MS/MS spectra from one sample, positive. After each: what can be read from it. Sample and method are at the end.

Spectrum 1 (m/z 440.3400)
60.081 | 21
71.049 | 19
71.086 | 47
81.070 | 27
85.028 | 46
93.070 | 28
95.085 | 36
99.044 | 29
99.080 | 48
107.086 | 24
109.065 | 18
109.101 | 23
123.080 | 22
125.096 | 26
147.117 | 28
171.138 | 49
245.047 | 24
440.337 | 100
By mass alone: 147.117 C11H15+, 109.101 C8H13+, 107.086 C8H11+, 95.085 C7H11+, 93.070 C7H9+, 85.028 C4H5O2+, 81.070 C6H9+, 71.086 C5H11+, 60.081 C3H10N+. Formula candidates: C25H46NO5+ 0.11. RT = 4.6 min

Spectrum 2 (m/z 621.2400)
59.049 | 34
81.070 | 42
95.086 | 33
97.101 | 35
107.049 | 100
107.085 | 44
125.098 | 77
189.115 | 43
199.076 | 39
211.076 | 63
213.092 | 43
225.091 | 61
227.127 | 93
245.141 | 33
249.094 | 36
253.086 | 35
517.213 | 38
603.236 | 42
By mass alone: 107.085 C8H11+, 97.101 C7H13+, 95.086 C7H11+, 81.070 C6H9+, 59.049 C3H7O+. RT = 4.9 min

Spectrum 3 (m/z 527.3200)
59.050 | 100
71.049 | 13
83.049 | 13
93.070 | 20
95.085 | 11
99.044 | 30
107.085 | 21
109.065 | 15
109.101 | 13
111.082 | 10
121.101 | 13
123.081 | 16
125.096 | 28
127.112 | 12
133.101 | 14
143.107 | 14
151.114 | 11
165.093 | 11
Likely formula C28H46O9 ([M+H]+, ion C28H47O9+). Estimated probability 0.81. RT = 4.4 min.
Assigned peaks: 143.107 = C8H15O2+; 133.101 = C10H13+; 127.112 = C8H15O+; 121.101 = C9H13+; 111.082 = C7H11O+; 109.101 = C8H13+; 109.065 = C7H9O+; 107.085 = C8H11+; 99.044 = C5H7O2+; 95.085 = C7H11+; 93.070 = C7H9+; 83.049 = C5H7O+; 71.049 = C4H7O+; 59.050 = C3H7O+

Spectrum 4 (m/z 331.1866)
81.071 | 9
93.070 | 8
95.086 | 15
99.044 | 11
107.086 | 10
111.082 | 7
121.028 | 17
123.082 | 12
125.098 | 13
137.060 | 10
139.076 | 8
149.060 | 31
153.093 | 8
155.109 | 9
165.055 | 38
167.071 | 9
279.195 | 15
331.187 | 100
Tentatively the lipid FA 18:4;O2 (C18H28O4, [M+Na]+). Another ion of the same compound would help confirm this. Estimated probability 0.53. RT = 4.2 min.
Assigned peaks: 331.187 = C18H28NaO4+ precursor; 167.071 = C9H11O3+; 165.055 = C9H9O3+; 149.060 = C9H9O2+; 139.076 = C8H11O2+; 137.060 = C8H9O2+; 121.028 = C7H5O2+; 111.082 = C7H11O+; 107.086 = C8H11+; 99.044 = C5H7O2+; 95.086 = C7H11+; 93.070 = C7H9+; 81.071 = C6H9+

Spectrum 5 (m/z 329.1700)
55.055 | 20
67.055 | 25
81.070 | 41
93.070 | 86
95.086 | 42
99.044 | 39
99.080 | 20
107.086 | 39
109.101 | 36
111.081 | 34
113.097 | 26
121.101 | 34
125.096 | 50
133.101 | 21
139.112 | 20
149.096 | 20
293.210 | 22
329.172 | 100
By mass alone: 133.101 C10H13+, 121.101 C9H13+, 113.097 C7H13O+, 109.101 C8H13+, 107.086 C8H11+, 95.086 C7H11+, 93.070 C7H9+, 81.070 C6H9+, 67.055 C5H7+, 55.055 C4H7+. Formula candidates: C15H25N2O6+ 0.19. RT = 4.4 min

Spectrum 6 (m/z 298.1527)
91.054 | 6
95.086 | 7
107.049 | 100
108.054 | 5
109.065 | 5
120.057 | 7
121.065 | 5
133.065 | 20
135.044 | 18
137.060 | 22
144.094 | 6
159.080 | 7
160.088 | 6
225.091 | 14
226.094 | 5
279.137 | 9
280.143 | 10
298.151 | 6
By mass alone: 95.086 C7H11+, 91.054 C7H7+. Formula candidates: C17H20N3O2+ 0.28. RT = 4.2 min

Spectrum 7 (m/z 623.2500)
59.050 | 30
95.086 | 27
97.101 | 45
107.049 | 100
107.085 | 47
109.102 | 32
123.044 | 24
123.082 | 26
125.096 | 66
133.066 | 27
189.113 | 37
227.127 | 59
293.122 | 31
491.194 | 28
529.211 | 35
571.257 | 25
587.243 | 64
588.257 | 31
By mass alone: 109.102 C8H13+, 107.085 C8H11+, 97.101 C7H13+, 95.086 C7H11+, 59.050 C3H7O+. RT = 4.5 min

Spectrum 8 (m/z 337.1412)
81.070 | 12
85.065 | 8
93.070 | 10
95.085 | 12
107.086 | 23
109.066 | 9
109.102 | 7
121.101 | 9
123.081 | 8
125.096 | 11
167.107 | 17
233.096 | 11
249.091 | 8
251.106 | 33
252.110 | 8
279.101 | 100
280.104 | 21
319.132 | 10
Tentative composition C16H21N2O6+. The call may need more than this one scan. Much of the strong signal is not assigned to this ion. RT = 4.2 min

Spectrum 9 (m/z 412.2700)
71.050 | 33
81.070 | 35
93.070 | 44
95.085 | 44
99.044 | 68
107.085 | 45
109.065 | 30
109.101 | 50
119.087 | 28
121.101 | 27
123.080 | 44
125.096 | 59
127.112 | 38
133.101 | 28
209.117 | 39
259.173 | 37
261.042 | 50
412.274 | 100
Tentative composition C22H38NO6+. Another ion of the same compound would help confirm this. Estimated probability 0.71. RT = 4.6 min.
Assigned peaks: 209.117 = C12H17O3+; 133.101 = C10H13+; 127.112 = C8H15O+; 121.101 = C9H13+; 109.101 = C8H13+; 109.065 = C7H9O+; 107.085 = C8H11+; 99.044 = C5H7O2+; 95.085 = C7H11+; 93.070 = C7H9+; 81.070 = C6H9+; 71.050 = C4H7O+

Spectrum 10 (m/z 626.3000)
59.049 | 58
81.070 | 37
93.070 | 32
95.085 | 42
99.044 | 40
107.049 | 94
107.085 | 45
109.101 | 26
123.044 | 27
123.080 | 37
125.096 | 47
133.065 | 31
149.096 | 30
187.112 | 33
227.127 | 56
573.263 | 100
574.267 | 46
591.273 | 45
By mass alone: 109.101 C8H13+, 107.085 C8H11+, 95.085 C7H11+, 93.070 C7H9+, 81.070 C6H9+, 59.049 C3H7O+. Formula candidates: C27H48NO15+ 0.38; C31H48NO10S+ 0.11. RT = 4.9 min

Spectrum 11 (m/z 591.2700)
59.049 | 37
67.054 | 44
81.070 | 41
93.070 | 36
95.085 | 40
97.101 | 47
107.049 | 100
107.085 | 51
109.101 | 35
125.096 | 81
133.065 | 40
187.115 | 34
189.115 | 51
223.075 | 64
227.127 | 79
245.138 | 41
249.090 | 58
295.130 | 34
By mass alone: 109.101 C8H13+, 107.085 C8H11+, 97.101 C7H13+, 95.085 C7H11+, 93.070 C7H9+, 81.070 C6H9+, 67.054 C5H7+, 59.049 C3H7O+. RT = 4.9 min

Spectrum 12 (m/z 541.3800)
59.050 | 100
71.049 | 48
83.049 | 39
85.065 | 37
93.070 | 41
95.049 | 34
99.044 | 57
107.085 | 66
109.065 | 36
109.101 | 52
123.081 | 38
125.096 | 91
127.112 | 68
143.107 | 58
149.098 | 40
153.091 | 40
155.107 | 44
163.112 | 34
By mass alone: 109.101 C8H13+, 107.085 C8H11+, 93.070 C7H9+, 59.050 C3H7O+. RT = 4.4 min

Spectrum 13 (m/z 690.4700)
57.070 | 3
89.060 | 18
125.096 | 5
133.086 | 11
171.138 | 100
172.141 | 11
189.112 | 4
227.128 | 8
Likely CCCCCCCC(=O)OCCOCCOCCOCCOCCOCCOCCOCCOCCOCCOCCOCCO (C32H64O14, [M+NH4]+). Class: Fatty Acyls. Estimated probability 0.74. RT = 4.6 min.
Structure candidates for C32H64O14 [M+NH4]+, most likely first: CCCCCCCC(=O)OCCOCCOCCOCCOCCOCCOCCOCCOCCOCCOCCOCCO (74%); not listed (26%)
Assigned peaks: 227.128 = C12H19O4+; 171.138 = C10H19O2+ from *CCOC(=O)CCCCCCC; 133.086 = C6H13O3+ from *CCOCCOCCO; 89.060 = C4H9O2+ from *CCOCCO

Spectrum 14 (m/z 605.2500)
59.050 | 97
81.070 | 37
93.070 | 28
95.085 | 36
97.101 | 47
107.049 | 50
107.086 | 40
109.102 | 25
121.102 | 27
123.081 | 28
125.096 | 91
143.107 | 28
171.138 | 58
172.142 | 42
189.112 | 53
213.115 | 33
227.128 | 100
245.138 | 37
By mass alone: 143.107 C8H15O2+, 121.102 C9H13+, 109.102 C8H13+, 107.086 C8H11+, 97.101 C7H13+, 95.085 C7H11+, 93.070 C7H9+, 81.070 C6H9+, 59.050 C3H7O+. RT = 4.6 min

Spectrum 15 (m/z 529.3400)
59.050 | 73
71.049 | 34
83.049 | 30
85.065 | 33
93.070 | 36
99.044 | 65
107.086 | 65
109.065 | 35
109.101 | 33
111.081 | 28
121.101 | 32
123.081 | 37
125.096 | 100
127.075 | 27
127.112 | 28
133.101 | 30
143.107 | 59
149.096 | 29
By mass alone: 133.101 C10H13+, 121.101 C9H13+, 109.101 C8H13+, 107.086 C8H11+, 93.070 C7H9+, 59.050 C3H7O+. Formula candidates: C28H49O9+ 0.16. RT = 4.4 min

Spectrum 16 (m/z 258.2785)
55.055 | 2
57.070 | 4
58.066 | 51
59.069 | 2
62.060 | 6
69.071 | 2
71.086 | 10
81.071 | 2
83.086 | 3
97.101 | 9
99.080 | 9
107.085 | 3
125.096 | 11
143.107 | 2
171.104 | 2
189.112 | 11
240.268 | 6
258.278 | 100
Likely formula C16H35NO ([M+H]+, ion C16H36NO+). Estimated probability 0.79. RT = 5.0 min.
Assigned peaks: 258.278 = C16H36NO+ precursor; 240.268 = C16H34N+ (H2O lost); 99.080 = C6H11O+; 97.101 = C7H13+; 83.086 = C6H11+; 71.086 = C5H11+; 62.060 = C2H8NO+; 58.066 = C3H8N+; 57.070 = C4H9+; 55.055 = C4H7+

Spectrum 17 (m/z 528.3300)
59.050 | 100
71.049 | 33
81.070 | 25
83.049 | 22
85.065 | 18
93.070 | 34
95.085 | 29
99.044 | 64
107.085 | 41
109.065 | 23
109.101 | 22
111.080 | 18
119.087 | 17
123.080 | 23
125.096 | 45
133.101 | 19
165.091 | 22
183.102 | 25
Tentative composition C29H47NNaO6+. Another ion of the same compound would help confirm this. Estimated probability 0.63. RT = 4.9 min.
Assigned peaks: 183.102 = C10H15O3+; 165.091 = C10H13O2+; 133.101 = C10H13+; 111.080 = C7H11O+; 109.101 = C8H13+; 109.065 = C7H9O+; 107.085 = C8H11+; 99.044 = C5H7O2+; 95.085 = C7H11+; 93.070 = C7H9+; 85.065 = C5H9O+; 83.049 = C5H7O+; 81.070 = C6H9+; 71.049 = C4H7O+; 59.050 = C3H7O+

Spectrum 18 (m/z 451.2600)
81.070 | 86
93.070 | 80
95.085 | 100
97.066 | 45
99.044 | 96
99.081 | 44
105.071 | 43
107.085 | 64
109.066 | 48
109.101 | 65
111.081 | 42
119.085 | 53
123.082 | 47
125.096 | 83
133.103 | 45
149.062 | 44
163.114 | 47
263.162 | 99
By mass alone: 119.085 C9H11+, 111.081 C7H11O+, 109.101 C8H13+, 109.066 C7H9O+, 107.085 C8H11+, 105.071 C8H9+, 99.081 C6H11O+, 97.066 C6H9O+, 95.085 C7H11+, 93.070 C7H9+, 81.070 C6H9+. RT = 4.9 min

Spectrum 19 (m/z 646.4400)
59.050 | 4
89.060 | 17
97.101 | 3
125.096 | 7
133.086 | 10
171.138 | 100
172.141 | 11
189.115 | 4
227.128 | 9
By mass alone: 89.060 C4H9O2+. Formula candidates: C34H65NO8P+ 0.08. RT = 4.6 min

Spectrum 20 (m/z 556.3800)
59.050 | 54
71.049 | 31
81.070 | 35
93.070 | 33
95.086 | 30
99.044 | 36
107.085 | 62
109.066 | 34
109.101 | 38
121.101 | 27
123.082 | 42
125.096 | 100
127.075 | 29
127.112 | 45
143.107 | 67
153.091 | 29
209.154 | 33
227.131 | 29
By mass alone: 121.101 C9H13+, 109.101 C8H13+, 107.085 C8H11+, 95.086 C7H11+, 93.070 C7H9+, 81.070 C6H9+, 59.050 C3H7O+. RT = 4.4 min

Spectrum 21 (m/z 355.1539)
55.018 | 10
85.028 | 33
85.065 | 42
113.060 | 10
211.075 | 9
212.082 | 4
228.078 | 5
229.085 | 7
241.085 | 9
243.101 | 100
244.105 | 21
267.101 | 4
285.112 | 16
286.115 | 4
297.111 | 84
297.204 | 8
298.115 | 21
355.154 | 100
Likely formula C21H22O5 ([M+H]+, ion C21H23O5+). Estimated probability 0.89. RT = 4.4 min.
Structure candidates for C21H22O5 [M+H]+, most likely first: COc1cc(OC)c2cc1CCC(=O)CCCC(=O)c1ccc(O)c-2c1 (29%); COc1cc2cc(c1OC)Oc1ccc(cc1)CCC(=O)CC(=O)CC2 (4%); not listed (67%)
Assigned peaks: 355.154 = C21H23O5+ precursor; 297.111 = C18H17O4+ (C3H6O lost); 285.112 = C17H17O4+ (C4H6O lost); 267.101 = C17H15O3+ (C4H8O2 lost); 243.101 = C15H15O3+; 241.085 = C15H13O3+; 229.085 = C14H13O3+; 211.075 = C14H11O2+; 113.060 = C6H9O2+; 85.065 = C5H9O+; 85.028 = C4H5O2+; 55.018 = C3H3O+

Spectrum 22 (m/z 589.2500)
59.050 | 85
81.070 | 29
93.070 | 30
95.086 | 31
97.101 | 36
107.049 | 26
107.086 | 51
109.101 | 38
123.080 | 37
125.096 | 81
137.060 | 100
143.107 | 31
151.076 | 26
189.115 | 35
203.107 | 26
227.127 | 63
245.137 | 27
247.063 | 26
By mass alone: 109.101 C8H13+, 107.086 C8H11+, 97.101 C7H13+, 95.086 C7H11+, 93.070 C7H9+, 81.070 C6H9+, 59.050 C3H7O+. RT = 4.5 min

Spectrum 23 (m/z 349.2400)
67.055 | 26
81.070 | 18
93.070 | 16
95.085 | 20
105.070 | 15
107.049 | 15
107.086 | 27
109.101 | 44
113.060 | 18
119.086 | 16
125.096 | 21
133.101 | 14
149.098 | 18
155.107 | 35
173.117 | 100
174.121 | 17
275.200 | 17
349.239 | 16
By mass alone: 133.101 C10H13+, 119.086 C9H11+, 109.101 C8H13+, 107.086 C8H11+, 105.070 C8H9+, 95.085 C7H11+, 93.070 C7H9+, 81.070 C6H9+, 67.055 C5H7+. Formula candidates: C18H37O4S+ 0.21; C21H33O4+ 0.09. RT = 4.2 min

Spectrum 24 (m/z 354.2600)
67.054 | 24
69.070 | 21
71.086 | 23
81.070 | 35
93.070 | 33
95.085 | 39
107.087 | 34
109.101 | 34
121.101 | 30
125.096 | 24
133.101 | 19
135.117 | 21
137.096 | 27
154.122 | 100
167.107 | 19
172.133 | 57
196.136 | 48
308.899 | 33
Likely formula C20H35NO4 ([M+H]+, ion C20H36NO4+). Estimated probability 0.74. RT = 4.8 min.
Assigned peaks: 172.133 = C9H18NO2+; 167.107 = C10H15O2+; 154.122 = C9H16NO+; 137.096 = C9H13O+; 135.117 = C10H15+; 133.101 = C10H13+; 121.101 = C9H13+; 109.101 = C8H13+; 107.087 = C8H11+; 95.085 = C7H11+; 93.070 = C7H9+; 81.070 = C6H9+; 71.086 = C5H11+; 69.070 = C5H9+; 67.054 = C5H7+

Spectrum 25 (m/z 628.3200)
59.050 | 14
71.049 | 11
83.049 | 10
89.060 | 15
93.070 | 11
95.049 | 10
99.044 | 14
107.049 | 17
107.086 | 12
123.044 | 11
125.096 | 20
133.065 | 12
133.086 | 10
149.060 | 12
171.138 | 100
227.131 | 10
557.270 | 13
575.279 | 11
By mass alone: 107.086 C8H11+, 93.070 C7H9+, 89.060 C4H9O2+, 59.050 C3H7O+. Formula candidates: C27H50NO15+ 0.20. RT = 4.6 min

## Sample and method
Sample origin: Homo sapiens
MS platform: Q Exactive
Study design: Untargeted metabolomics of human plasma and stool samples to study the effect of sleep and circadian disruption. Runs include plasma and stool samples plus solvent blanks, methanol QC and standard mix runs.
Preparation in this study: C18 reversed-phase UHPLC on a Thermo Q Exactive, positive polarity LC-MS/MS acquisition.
Material: feces
Method: C18 RP-UHPLC, positive mode, Q Exactive
Dataset: ONR HumanStudy
Repository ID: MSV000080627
